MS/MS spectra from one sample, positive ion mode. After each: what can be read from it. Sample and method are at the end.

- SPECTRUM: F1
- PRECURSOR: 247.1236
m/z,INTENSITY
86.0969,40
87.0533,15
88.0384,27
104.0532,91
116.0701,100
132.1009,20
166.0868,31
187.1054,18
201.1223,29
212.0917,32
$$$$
Small ions: 116.0701 C5H10NO2+, 86.0969 C5H12N+. Eluted at 0.6 min.

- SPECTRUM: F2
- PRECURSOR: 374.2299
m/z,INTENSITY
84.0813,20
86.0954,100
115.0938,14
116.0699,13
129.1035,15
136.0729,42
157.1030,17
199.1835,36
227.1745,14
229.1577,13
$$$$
C17H32N3O6+; most likely C17H31N3O6 as [M+H]+. No structure assigned. This scan alone may not settle the call. Eluted at 1.5 min.
Possible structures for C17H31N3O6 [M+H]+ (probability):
0.08 Leu-Leu-Glu, CC(C)CC(N)C(=O)NC(CC(C)C)C(=O)NC(CCC(=O)O)C(=O)O
0.05 Leu-Ile-Glu, CCC(C)C(NC(=O)C(N)CC(C)C)C(=O)NC(CCC(=O)O)C(=O)O
0.04 Ile-Leu-Glu, CCC(C)C(N)C(=O)NC(CC(C)C)C(=O)NC(CCC(=O)O)C(=O)O
0.03 Ile-Ile-Glu, CCC(C)C(N)C(=O)NC(C(=O)NC(CCC(=O)O)C(=O)O)C(C)CC
0.80 none of these
Annotated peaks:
m/z 84.0813 C5H10N+
m/z 86.0954 C5H12N+
m/z 116.0699 C5H10NO2+
m/z 227.1745 C12H23N2O2+
m/z 229.1577 C16H21O+

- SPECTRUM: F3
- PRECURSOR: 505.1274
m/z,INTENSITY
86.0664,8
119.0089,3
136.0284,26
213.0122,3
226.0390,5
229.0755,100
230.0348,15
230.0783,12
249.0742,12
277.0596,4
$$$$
Candidate ion formulas, none certain: C23H25N2O9S+ 0.09. Eluted at 2.6 min.

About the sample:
Source given for the study: Homo sapiens
MS platform: maXis
Extract: SPE, 100% methanol elution
Material: culture supernatant
Medium: tryptic soy broth
Strain: Streptococcus sp. AS20
Method: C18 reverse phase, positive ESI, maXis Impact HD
Setting: aerobic
Project: HMP cultures full set
Keywords: bacteria, cultures, gut
